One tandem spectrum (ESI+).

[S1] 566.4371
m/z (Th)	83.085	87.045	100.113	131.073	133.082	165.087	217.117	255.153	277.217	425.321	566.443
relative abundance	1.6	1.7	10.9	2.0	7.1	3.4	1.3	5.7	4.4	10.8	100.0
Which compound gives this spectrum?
Fragments with one fitting formula: 87.045 C4H7O2+, 83.085 C6H11+. Observed at 2.8 min.

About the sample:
Source: Rattus norvegicus
Treatment: rest (no exercise)
Material: isolated skeletal muscle mitochondria (gastrocnemius)
Strain: high capacity runner (HCR)
Method: positive mode
Title: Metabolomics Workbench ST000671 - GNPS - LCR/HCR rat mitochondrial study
